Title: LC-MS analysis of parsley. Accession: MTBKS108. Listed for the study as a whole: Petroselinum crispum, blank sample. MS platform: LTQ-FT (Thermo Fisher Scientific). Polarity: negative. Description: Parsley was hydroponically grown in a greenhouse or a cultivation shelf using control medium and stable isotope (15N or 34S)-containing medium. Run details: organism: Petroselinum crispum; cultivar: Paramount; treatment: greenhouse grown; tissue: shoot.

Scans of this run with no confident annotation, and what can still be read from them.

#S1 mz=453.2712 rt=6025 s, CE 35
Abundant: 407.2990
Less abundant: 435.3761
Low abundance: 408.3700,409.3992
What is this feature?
Formula candidates: C23H41N4OS2- (41% of fragment height). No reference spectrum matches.

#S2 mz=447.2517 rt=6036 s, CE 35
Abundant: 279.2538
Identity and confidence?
Best ion formula, uncertain: C22H40O7P-. This scan alone may not settle the call.

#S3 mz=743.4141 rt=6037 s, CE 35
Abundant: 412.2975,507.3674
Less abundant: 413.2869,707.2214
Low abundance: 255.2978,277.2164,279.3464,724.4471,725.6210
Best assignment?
Formula candidates: C45H59O9- (49% of fragment height). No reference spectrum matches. The spectrum may be mixed.

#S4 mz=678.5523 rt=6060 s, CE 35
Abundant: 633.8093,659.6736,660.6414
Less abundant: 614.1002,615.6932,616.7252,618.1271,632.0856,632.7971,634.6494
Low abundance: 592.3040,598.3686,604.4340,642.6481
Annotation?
Reads as inorganic or metal-containing ion.

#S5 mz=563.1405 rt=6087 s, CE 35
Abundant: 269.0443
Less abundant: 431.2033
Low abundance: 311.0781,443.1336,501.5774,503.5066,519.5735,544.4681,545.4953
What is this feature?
Likely formula C26H28O14 ([M-H]-, ion C26H27O14-). The spectrum may be mixed.

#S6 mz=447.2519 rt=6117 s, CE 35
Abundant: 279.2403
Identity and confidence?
Best ion formula, uncertain: C22H40O7P-. This scan alone may not settle the call.

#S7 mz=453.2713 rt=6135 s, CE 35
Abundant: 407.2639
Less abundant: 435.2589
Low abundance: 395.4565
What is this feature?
Formula candidates: C21H41O10- (71% of fragment height). Assuming C21H41O10-: fragment formulas: 435.2589 C21H39O9-, 407.2639 C20H39O8-. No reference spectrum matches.

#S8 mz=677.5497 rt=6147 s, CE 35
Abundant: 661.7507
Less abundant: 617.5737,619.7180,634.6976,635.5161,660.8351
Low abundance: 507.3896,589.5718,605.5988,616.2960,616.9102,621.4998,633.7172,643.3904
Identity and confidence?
Reads as inorganic or metal-containing ion.

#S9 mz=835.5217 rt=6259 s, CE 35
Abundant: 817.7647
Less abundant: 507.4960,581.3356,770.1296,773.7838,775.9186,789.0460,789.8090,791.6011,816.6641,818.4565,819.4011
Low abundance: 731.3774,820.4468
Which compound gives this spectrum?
Best ion formula, uncertain: C46H75O13-. Some main peaks are unassigned, so the spectrum may be mixed.

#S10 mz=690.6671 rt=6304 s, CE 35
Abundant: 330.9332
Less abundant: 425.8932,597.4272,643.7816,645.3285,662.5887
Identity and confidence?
Reads as inorganic or metal-containing ion. The spectrum may be mixed.

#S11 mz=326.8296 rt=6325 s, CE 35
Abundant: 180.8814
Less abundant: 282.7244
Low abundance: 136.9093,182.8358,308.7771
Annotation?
Reads as inorganic or metal-containing ion.
